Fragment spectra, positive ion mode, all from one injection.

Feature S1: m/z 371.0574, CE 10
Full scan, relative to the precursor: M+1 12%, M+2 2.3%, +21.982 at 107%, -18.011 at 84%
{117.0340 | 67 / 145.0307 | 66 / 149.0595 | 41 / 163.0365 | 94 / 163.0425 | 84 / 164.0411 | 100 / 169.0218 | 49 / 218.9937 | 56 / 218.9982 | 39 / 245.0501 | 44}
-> Tentative composition C15H15O11+. Another ion of the same compound would help confirm this. Some main peaks are unassigned, so the spectrum may be mixed. Retention 3.7 min.

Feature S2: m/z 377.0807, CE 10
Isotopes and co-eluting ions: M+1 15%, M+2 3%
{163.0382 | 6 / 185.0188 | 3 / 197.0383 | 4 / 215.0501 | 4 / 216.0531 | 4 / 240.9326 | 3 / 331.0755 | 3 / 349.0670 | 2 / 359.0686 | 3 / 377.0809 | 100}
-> Tentatively Chlorogenic Acid, O=C(C=Cc1ccc(O)c(O)c1)OC1CC(O)(C(=O)O)CC(O)C1O or a related isomer (C16H18O9, [M+Na]+). Retention 3.7 min.

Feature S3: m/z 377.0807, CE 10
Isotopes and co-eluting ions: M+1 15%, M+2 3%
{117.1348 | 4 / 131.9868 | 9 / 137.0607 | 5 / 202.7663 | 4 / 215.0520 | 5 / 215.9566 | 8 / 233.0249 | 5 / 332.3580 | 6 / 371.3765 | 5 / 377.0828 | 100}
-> The ion is C16H18NaO9+. A better scan would help confirm this. Retention 3.7 min.

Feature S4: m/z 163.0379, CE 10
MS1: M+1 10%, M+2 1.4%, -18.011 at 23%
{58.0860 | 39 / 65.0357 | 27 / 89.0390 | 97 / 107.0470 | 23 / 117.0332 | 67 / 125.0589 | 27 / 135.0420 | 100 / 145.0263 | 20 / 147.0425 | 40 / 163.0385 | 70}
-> The ion is C9H7O3+. Possibly formed in the source. Retention 3.7 min.

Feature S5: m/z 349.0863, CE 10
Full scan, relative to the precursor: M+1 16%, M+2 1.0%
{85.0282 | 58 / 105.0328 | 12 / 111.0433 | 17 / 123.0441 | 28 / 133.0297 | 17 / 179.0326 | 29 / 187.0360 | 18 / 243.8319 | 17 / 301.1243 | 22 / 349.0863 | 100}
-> Tentative composition C15H18NaO8+. (p = 0.71). Retention 3.7 min.
Peaks:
- 85.0282 C4H5O2+
- 105.0328 C7H5O+
- 111.0433 C6H7O2+
- 123.0441 C7H7O2+
- 179.0326 C9H7O4+
- 187.0360 C9H8NaO3+
- 349.0863 C15H18NaO8+ (precursor)
Possible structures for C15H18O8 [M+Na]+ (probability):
- O=C(O)C=Cc1ccc(OC2OC(CO)C(O)C(O)C2O)cc1, p=17%
- O=C(O)C=Cc1ccccc1OC1OC(CO)C(O)C(O)C1O, p=4%
- Coumaroyl Hexoside, O=C(C=Cc1ccc(O)cc1)OC1OC(CO)C(O)C(O)C1O, p=4%
- O=C(C=C(O)c1ccccc1)OC1OC(CO)C(O)C(O)C1O, p=3%
- something else, p=72%

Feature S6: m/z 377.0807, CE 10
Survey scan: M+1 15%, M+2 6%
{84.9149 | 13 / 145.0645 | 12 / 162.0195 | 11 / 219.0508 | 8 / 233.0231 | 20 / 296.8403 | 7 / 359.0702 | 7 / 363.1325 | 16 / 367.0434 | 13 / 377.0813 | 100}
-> The ion is C16H18NaO9+. A better scan would help confirm this. Retention 3.7 min.

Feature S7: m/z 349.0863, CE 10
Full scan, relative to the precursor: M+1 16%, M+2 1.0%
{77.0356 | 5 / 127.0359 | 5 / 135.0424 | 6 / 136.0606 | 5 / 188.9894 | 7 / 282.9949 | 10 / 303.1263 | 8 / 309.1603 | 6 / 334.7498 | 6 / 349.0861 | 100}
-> Tentative composition C15H18NaO8+. A better scan would help confirm this. Retention 3.7 min.

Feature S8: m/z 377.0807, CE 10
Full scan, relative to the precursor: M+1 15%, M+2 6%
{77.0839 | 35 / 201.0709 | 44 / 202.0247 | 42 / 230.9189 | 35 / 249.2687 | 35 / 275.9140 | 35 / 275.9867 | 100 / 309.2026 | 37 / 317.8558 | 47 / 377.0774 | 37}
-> The ion is C16H18NaO9+. A better scan would help confirm this. Some main peaks are unassigned, so the spectrum may be mixed. Retention 3.7 min.

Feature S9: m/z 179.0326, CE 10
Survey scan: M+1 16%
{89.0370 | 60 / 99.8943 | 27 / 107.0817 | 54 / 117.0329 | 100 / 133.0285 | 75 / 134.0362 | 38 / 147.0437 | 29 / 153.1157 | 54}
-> Ion C9H7O4+, likely [M+H]+ of C9H6O4; structure open. Retention 3.7 min.

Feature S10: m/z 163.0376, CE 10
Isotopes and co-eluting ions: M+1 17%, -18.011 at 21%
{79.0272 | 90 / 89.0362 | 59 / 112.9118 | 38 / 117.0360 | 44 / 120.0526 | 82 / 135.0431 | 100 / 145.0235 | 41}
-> The ion is C9H7O3+. Possibly formed in the source. Some main peaks are unassigned, so the spectrum may be mixed. Retention 3.8 min.

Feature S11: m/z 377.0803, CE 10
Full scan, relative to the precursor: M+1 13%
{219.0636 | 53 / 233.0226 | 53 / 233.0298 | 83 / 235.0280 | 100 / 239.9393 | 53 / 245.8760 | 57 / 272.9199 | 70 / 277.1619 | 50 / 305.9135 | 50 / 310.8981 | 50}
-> The ion is C16H18NaO9+. A better scan would help confirm this. Some main peaks are unassigned, so the spectrum may be mixed. Retention 3.8 min.

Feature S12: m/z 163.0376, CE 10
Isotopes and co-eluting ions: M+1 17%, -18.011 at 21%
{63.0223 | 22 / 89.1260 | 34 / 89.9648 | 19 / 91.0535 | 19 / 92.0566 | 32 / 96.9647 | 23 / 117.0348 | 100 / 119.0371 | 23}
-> The ion is C9H7O3+. Retention 3.8 min.

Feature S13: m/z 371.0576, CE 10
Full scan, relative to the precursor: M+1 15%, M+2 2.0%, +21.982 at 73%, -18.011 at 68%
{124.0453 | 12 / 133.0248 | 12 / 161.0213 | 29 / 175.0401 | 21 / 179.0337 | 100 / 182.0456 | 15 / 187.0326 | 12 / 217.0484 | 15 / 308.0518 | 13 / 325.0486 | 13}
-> Tentative composition C15H15O11+. (p = 0.66). Retention 3.8 min.
Peaks:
- 179.0337 C9H7O4+
- 217.0484 C12H9O4+
- 308.0518 C14H12O8+•

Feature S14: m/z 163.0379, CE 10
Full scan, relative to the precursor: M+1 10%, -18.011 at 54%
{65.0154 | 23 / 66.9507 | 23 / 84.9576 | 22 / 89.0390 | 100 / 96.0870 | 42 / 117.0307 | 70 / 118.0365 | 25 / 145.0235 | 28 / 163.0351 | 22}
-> The ion is C9H7O3+. Retention 3.8 min.

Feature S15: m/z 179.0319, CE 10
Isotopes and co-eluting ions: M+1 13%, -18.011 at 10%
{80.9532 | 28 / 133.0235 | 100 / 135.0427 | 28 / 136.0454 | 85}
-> The ion is C9H7O4+. A better scan would help confirm this. Retention 3.8 min.

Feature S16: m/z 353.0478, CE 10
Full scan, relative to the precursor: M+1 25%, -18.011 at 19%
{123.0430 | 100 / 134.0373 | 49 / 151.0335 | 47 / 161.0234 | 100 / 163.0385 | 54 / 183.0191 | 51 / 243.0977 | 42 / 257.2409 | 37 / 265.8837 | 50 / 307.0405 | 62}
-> Tentative composition C15H13O10+. A better scan would help confirm this. Some main peaks are unassigned, so the spectrum may be mixed. Retention 3.8 min.

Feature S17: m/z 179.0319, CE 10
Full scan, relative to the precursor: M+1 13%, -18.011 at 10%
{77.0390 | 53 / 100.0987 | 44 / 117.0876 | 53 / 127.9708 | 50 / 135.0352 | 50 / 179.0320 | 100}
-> The ion is C9H7O4+. A better scan would help confirm this. Some main peaks are unassigned, so the spectrum may be mixed. Retention 3.8 min.

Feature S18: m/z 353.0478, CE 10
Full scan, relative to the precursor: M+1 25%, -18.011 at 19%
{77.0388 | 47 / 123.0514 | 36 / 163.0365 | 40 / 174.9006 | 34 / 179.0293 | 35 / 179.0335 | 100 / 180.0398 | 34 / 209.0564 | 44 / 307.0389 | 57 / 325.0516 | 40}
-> Tentative composition C15H13O10+. A better scan would help confirm this. Some main peaks are unassigned, so the spectrum may be mixed. Retention 3.8 min.

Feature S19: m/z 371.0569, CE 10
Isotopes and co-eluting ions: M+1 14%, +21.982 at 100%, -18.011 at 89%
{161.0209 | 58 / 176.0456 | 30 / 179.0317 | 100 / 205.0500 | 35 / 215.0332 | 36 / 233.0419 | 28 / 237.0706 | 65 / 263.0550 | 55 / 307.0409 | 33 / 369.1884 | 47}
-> Mass differences fit CH2O2 + H2O to 307.0409. Retention 3.8 min.

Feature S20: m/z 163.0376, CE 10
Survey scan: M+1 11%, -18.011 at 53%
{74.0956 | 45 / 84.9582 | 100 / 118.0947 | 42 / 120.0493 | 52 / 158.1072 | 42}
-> The ion is C9H7O3+. A better scan would help confirm this. Some main peaks are unassigned, so the spectrum may be mixed. Retention 3.8 min.

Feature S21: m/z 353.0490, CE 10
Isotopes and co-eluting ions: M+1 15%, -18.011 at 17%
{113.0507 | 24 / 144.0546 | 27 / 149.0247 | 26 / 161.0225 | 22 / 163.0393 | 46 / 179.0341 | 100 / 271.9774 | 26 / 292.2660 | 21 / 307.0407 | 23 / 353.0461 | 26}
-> Tentative composition C15H13O10+. A better scan would help confirm this. (p = 0.76). Retention 3.8 min.
Peaks:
- 161.0225 C9H5O3+
- 163.0393 C9H7O3+
- 179.0341 C9H7O4+
- 353.0461 C15H13O10+ (precursor)

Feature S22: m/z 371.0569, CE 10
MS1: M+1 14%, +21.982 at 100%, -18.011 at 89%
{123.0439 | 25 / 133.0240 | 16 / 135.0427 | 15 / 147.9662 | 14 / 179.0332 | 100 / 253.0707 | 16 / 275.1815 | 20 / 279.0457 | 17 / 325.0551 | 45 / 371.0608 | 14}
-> Tentative composition C15H15O11+. (p = 0.57). Retention 3.8 min.
Peaks:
- 123.0439 C7H7O2+
- 135.0427 C8H7O2+
- 179.0332 C9H7O4+
- 253.0707 C12H13O6+
- 325.0551 C14H13O9+ (loss of CH2O2)
- 371.0608 C15H15O11+ (precursor)

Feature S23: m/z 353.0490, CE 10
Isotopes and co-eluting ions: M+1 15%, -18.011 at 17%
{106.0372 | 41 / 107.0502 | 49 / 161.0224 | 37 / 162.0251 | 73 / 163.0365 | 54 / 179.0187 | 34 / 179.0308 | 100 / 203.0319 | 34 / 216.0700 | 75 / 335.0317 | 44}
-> Tentative composition C15H13O10+. A better scan would help confirm this. Some main peaks are unassigned, so the spectrum may be mixed. Retention 3.8 min.

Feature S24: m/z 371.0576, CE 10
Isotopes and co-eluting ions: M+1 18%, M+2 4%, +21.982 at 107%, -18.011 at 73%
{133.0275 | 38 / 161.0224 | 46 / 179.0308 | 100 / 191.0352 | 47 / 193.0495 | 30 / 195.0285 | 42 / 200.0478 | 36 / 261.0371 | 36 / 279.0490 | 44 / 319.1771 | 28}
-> Tentative composition C15H15O11+. Retention 3.8 min.

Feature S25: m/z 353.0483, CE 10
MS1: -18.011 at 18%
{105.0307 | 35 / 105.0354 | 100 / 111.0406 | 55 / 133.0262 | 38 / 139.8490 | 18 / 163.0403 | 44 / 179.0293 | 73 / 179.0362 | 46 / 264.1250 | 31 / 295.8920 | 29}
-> Tentative composition C15H13O10+. A better scan would help confirm this. Some main peaks are unassigned, so the spectrum may be mixed. Retention 3.8 min.

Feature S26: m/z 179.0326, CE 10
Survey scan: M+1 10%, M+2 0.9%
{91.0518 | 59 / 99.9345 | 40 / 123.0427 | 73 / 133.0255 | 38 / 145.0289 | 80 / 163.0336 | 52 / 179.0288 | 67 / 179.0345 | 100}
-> The ion is C9H7O4+. Retention 3.9 min.

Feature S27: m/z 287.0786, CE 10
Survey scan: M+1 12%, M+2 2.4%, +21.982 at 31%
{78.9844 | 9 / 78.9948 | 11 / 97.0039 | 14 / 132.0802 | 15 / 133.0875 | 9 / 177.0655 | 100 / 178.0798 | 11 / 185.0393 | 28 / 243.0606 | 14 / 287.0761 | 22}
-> Candidate ion formulas, none certain: C10H15N4O4S+ (score 0.37, explains 69%). Retention 3.9 min.

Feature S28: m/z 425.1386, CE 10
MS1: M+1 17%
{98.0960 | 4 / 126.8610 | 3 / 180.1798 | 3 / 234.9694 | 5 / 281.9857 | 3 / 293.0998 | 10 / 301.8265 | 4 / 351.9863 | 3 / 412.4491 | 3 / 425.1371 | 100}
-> Tentative composition C18H26NaO10+. Retention 3.9 min.

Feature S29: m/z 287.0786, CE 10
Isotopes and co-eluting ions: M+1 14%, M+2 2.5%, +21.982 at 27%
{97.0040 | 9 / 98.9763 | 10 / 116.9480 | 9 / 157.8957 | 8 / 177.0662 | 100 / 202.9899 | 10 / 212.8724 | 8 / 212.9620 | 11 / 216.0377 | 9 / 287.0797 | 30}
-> Likely CCC1(COP(C)(=O)OC)COP(C)(=O)OC1 (C9H20O6P2, [M+H]+). (p = 0.72). Retention 3.9 min.
Peaks:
- 97.0040 CH6O3P+
- 177.0662 C7H14O3P+ (*CC1(CC)COP(C)(=O)OC1)
- 287.0797 C9H21O6P2+ (precursor)

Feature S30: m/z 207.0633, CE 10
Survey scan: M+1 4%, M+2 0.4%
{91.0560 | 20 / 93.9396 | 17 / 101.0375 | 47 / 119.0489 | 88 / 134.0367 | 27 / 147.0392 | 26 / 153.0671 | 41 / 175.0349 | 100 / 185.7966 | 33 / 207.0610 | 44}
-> The ion is C11H11O4+. Some main peaks are unassigned, so the spectrum may be mixed. Retention 3.9 min.

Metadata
Mass spectrometer: Waters SYNAPT G2-S
